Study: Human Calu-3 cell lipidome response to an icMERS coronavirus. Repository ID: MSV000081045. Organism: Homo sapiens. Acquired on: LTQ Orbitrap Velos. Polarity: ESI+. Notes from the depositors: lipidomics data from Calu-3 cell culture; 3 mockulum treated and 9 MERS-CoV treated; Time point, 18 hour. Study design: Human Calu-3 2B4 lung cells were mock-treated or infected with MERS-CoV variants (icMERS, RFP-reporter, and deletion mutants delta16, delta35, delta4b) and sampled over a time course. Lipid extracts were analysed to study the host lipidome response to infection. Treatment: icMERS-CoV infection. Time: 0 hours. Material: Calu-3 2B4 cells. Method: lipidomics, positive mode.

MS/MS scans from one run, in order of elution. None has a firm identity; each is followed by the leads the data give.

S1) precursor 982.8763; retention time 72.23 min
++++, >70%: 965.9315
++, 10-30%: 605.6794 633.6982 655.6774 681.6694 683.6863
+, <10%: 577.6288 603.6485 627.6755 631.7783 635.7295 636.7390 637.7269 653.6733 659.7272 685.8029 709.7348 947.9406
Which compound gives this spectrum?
Ion formula probably C63H116NO6+. A better scan would help confirm this. Some main peaks are unassigned, so the spectrum may be mixed.

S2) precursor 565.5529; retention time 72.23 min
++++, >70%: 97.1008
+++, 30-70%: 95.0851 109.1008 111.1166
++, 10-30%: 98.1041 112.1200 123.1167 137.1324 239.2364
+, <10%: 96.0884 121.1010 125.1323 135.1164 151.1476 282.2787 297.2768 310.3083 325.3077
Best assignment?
Small ions: 151.1476 C11H19+, 137.1324 C10H17+, 135.1164 C10H15+, 125.1323 C9H17+, 123.1167 C9H15+, 121.1010 C9H13+, 111.1166 C8H15+, 109.1008 C8H13+, 97.1008 C7H13+, 95.0851 C7H11+. Ranked ion formulas (unconfirmed): C37H73O3+ 0.30. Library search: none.

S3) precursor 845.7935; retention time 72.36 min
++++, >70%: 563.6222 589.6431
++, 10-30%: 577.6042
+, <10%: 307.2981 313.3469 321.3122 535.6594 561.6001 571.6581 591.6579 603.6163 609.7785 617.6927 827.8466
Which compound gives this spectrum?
Ion formula probably C55H105O5+. A better scan would help confirm this. Some main peaks are unassigned, so the spectrum may be mixed.

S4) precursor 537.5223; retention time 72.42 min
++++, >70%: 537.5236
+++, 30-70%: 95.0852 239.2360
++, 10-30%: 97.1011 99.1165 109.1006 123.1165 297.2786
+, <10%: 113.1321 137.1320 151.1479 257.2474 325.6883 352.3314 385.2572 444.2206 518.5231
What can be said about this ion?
Ion formula probably C35H69O3+. Confidence 0.70.
Assigned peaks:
- 95.0852 C7H11+
- 97.1011 C7H13+
- 99.1165 C7H15+
- 109.1006 C8H13+
- 113.1321 C8H17+
- 123.1165 C9H15+
- 137.1320 C10H17+
- 151.1479 C11H19+
- 239.2360 C16H31O+
- 257.2474 C16H33O2+
- 297.2786 C19H37O2+
- 537.5236 C35H69O3+ (precursor)

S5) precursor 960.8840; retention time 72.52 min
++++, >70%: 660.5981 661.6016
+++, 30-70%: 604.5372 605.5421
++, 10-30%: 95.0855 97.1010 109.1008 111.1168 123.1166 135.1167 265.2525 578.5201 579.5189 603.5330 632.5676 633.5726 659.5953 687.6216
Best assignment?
The ion is C61H116NO6+. Likely class: Glycerolipids. What was isolated is the M+2 isotope of that ion. Confidence 0.91.

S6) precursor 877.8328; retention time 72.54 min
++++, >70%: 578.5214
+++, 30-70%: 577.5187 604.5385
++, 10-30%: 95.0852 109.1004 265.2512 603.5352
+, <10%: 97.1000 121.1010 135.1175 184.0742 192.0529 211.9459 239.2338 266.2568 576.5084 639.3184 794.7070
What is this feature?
Small ions: 121.1010 C9H13+, 109.1004 C8H13+, 95.0852 C7H11+. No formula scored well. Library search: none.

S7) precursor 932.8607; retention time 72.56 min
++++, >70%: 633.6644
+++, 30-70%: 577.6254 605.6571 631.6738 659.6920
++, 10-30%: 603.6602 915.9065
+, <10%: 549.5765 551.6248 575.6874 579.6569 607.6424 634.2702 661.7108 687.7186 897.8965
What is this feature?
Ion formula probably C59H114NO6+. A better scan would help confirm this. Confidence 0.74.
Assigned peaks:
- 577.6254 C40H81O+
- 605.6571 C42H85O+
- 631.6738 C44H87O+

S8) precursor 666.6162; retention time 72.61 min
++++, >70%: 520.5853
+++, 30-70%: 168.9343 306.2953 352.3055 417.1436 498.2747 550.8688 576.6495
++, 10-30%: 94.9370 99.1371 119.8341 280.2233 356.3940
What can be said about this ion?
The ion is C45H80NO2+. A better scan would help confirm this.

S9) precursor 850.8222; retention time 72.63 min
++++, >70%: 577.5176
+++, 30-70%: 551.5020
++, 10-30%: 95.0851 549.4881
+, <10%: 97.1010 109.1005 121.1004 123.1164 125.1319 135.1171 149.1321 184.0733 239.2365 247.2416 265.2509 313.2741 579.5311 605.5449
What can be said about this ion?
Ion formula probably C54H108NO5+. A better scan would help confirm this. Some main peaks are unassigned, so the spectrum may be mixed.

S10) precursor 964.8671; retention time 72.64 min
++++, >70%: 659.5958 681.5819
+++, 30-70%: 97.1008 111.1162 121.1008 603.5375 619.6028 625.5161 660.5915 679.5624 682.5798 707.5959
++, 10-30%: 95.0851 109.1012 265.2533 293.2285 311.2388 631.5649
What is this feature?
Ion formula probably C63H114NO5+. Likely class: Glycerolipids. Confidence 0.80.
Assigned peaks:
- 95.0851 C7H11+
- 97.1008 C7H13+
- 109.1012 C8H13+
- 111.1162 C8H15+
- 121.1008 C9H13+
- 603.5375 C42H69NO+•
- 619.6028 C41H79O3+
- 625.5161 C41H69O4+
- 631.5649 C41H75O4+
- 659.5958 C43H79O4+
- 660.5915 C42H78NO4+
- 679.5624 C45H75O4+
- 681.5819 C45H77O4+
- 707.5959 C47H79O4+

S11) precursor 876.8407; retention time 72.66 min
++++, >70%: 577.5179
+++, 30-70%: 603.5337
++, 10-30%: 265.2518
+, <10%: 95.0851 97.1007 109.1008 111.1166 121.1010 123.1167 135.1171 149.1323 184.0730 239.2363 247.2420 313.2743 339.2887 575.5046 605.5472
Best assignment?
Small ions: 109.1008 C8H13+, 95.0851 C7H11+. No formula scored well. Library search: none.

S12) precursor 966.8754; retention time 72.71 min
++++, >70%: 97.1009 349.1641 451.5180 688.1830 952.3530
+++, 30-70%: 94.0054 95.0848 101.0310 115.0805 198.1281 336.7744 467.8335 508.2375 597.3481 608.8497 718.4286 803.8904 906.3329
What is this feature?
Ion formula probably C63H114NO5+. What was isolated is the M+2 isotope of that ion.

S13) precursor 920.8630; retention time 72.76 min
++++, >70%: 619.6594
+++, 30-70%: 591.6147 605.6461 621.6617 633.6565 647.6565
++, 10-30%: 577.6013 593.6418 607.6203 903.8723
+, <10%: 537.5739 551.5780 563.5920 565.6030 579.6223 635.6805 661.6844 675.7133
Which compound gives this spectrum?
Ion formula probably C58H114NO6+.

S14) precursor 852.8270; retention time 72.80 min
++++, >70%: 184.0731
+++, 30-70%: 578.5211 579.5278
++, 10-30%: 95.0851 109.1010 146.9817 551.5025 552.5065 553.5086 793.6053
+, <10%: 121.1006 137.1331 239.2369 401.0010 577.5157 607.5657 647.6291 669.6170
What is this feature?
Small ions: 109.1010 C8H13+, 95.0851 C7H11+. No formula scored well. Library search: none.

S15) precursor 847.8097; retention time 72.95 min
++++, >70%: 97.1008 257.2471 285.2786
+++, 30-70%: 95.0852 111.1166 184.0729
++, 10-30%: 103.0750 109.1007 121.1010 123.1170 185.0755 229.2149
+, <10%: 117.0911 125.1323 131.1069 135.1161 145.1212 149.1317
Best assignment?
Small ions: 149.1317 C11H17+, 135.1161 C10H15+, 131.1069 C7H15O2+, 125.1323 C9H17+, 123.1170 C9H15+, 121.1010 C9H13+, 117.0911 C6H13O2+, 111.1166 C8H15+, 109.1007 C8H13+, 103.0750 C5H11O2+, 97.1008 C7H13+, 95.0852 C7H11+. No formula scored well. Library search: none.

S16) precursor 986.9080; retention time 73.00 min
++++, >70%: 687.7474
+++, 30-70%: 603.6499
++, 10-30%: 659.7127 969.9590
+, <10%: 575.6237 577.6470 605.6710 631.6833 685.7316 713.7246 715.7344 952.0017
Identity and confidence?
Ion formula probably C63H120NO6+. A better scan would help confirm this.

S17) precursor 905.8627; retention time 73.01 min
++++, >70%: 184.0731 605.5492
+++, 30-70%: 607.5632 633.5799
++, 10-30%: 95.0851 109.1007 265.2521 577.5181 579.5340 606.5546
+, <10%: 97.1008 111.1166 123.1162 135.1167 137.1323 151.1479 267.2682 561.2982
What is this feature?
Small ions: 123.1162 C9H15+, 111.1166 C8H15+, 109.1007 C8H13+, 97.1008 C7H13+, 95.0851 C7H11+. No formula scored well. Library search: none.

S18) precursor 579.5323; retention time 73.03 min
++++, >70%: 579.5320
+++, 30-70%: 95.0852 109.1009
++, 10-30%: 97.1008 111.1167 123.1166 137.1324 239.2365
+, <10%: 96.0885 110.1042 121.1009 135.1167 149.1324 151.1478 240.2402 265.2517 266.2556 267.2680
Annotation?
Ion formula probably C37H71O4+.
Assigned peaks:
- 95.0852 C7H11+
- 97.1008 C7H13+
- 109.1009 C8H13+
- 111.1167 C8H15+
- 121.1009 C9H13+
- 123.1166 C9H15+
- 135.1167 C10H15+
- 137.1324 C10H17+
- 149.1324 C11H17+
- 151.1478 C11H19+
- 239.2365 C16H31O+
- 265.2517 C18H33O+
- 267.2680 C18H35O+
- 579.5320 C37H71O4+ (precursor)

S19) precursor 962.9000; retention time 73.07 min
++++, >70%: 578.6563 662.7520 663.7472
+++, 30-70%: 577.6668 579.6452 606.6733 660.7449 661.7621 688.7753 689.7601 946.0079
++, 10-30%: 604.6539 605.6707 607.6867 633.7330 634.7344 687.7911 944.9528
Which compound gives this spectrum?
Ion formula probably C61H118NO6+. What was isolated is the M+2 isotope of that ion.

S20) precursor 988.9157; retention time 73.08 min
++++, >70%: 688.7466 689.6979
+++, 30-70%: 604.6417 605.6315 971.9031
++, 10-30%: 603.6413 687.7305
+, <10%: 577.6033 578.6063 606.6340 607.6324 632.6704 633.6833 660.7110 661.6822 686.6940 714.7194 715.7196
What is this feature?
Ion formula probably C63H120NO6+. What was isolated is the M+2 isotope of that ion.

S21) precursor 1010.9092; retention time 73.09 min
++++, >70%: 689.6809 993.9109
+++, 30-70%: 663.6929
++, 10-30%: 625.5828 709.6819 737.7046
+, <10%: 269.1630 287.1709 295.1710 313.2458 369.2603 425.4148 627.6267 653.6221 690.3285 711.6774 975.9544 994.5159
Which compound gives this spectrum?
The ion is C65H120NO6+. A better scan would help confirm this.

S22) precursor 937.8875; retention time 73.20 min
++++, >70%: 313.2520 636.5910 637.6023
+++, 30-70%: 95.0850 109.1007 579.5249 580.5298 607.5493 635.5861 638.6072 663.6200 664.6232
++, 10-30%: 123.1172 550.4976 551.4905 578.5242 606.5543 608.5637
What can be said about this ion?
Ion formula probably C58H117N2O6+. Another ion of the same compound would help confirm this. Confidence 0.65.
Assigned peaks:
- 95.0850 C7H11+
- 109.1007 C8H13+
- 123.1172 C9H15+
- 313.2520 C22H33O+
- 580.5298 C36H70NO4+
- 636.5910 C40H78NO4+
- 638.6072 C40H80NO4+
- 664.6232 C42H82NO4+

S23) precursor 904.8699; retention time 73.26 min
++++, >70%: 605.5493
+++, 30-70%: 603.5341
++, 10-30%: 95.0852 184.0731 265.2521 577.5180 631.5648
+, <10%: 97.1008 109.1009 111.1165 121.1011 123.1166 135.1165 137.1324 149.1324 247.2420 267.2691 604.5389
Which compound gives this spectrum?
Ion formula probably C58H114NO5+.
Assigned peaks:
- 95.0852 C7H11+
- 97.1008 C7H13+
- 109.1009 C8H13+
- 121.1011 C9H13+
- 123.1166 C9H15+
- 135.1165 C10H15+
- 184.0731 C9H12O4+•
- 247.2420 C18H31+
- 265.2521 C18H33O+
- 577.5180 C37H69O4+
- 605.5493 C39H73O4+

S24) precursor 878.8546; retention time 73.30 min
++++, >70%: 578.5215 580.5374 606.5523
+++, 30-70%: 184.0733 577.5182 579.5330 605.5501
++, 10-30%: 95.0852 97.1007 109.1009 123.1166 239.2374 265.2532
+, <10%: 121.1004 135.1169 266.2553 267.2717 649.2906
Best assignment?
Small ions: 135.1169 C10H15+, 123.1166 C9H15+, 121.1004 C9H13+, 109.1009 C8H13+, 97.1007 C7H13+, 95.0852 C7H11+. No formula scored well. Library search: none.

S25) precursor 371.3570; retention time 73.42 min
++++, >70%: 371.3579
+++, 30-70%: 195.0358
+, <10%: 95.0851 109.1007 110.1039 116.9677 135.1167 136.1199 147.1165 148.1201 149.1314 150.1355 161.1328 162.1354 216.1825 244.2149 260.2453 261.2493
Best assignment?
Small ions: 161.1328 C12H17+, 147.1165 C11H15+, 135.1167 C10H15+, 109.1007 C8H13+, 95.0851 C7H11+. No formula scored well. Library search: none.
